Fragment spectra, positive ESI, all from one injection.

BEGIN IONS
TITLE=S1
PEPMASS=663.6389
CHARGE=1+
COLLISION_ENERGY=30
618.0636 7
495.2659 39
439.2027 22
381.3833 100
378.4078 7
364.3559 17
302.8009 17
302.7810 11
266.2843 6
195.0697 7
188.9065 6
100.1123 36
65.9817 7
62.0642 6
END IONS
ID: Ion formula C42H83N2O3+; adduct and structure open. This ion alone may not settle the call. The spectrum may be mixed. Retention 1124 s.

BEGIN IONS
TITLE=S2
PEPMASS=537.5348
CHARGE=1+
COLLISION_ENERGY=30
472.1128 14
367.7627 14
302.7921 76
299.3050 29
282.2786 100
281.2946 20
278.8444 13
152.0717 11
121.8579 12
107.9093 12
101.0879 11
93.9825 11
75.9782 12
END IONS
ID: Ion C34H69N2O2+, likely [M+H]+ of C34H68N2O2; structure open. Much of the strong signal is not assigned to this ion. Retention 1124 s.

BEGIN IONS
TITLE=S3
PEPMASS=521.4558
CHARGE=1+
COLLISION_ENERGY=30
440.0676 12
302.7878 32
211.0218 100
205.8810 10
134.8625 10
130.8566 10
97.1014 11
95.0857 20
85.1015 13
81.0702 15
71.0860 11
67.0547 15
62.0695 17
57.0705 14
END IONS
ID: Unknown. Retention 1124 s.

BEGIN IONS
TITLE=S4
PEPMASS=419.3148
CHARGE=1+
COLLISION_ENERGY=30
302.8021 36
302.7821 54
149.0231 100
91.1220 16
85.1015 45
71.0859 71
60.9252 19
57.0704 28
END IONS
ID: Ion C26H43O4+, likely [M+H]+ of C26H42O4; structure open. Likely class: Benzene and substituted derivatives. (p = 0.94). Retention 1124 s.
Peaks: 57.0704 C4H9+; 71.0859 C5H11+; 85.1015 C6H13+; 149.0231 C8H5O3+
Ranked candidates for C26H42O4 [M+H]+: Diisononyl phthalate, CC(C)CCCCCCOC(=O)c1ccccc1C(=O)OCCCCCCC(C)C (30%); Bis(3,5,5-trimethylhexyl) phthalate, CC(CCOC(=O)c1ccccc1C(=O)OCCC(C)CC(C)(C)C)CC(C)(C)C (5%); bis(2,4-dimethylheptyl) benzene-1,2-dicarboxylate, CCCC(C)CC(C)COC(=O)c1ccccc1C(=O)OCC(C)CC(C)CCC (3%); other (62%)

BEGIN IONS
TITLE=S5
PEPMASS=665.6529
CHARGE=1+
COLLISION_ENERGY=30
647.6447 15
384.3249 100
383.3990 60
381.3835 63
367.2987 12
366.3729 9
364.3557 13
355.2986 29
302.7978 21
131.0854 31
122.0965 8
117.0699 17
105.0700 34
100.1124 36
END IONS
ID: Tentative composition C42H85N2O3+. The spectrum may be mixed. Retention 1125 s.

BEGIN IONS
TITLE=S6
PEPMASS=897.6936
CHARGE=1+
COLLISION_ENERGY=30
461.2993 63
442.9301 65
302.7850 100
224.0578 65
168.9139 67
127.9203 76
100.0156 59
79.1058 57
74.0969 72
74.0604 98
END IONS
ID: Ion formula C57H94NaO6+; adduct and structure open. This ion alone may not settle the call. Much of the strong signal is not assigned to this ion. Retention 1125 s.

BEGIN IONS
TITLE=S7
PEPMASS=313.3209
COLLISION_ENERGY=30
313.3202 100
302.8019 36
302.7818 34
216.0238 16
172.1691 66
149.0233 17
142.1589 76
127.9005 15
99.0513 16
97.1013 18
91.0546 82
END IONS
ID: Ion C19H41N2O+, likely [M+H]+ of C19H40N2O; structure open. (p = 0.81). Retention 1125 s.
Peaks: 91.0546 C7H7+; 97.1013 C7H13+; 142.1589 C9H20N+; 172.1691 C10H22NO+; 313.3202 C19H41N2O+ (precursor)

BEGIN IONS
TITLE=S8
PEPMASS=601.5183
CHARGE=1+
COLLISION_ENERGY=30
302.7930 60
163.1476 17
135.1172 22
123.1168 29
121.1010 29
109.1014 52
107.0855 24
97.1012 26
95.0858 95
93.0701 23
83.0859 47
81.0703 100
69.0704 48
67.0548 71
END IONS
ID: Tentative composition C39H69O4+. (p = 0.66). Retention 1126 s.
Peaks: 67.0548 C5H7+; 69.0704 C5H9+; 81.0703 C6H9+; 83.0859 C6H11+; 93.0701 C7H9+; 95.0858 C7H11+; 97.1012 C7H13+; 107.0855 C8H11+; 109.1014 C8H13+; 121.1010 C9H13+; 123.1168 C9H15+; 135.1172 C10H15+; 163.1476 C12H19+

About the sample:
MS platform: Thermo Q Exactive HF-X Orbitrap
Preparation in this study: Cells treated 24 h, MTBE/methanol lipid extraction with SPLASH LIPIDOMIX internal standard; reversed phase C30 LC, Q Exactive HF-X, polarity switching, MS 200-1400 m/z.
Method: data-dependent MS2, positive mode
Run type: pooled QC
Run details: material: Hep3B Cells; chromatography: Reversed phase; Thermo Accucore C30 (150 x 2.1mm,2.6um)
Project: Hep3B PNPLA3 wild type and PNPLA3(I148M) lipidomics
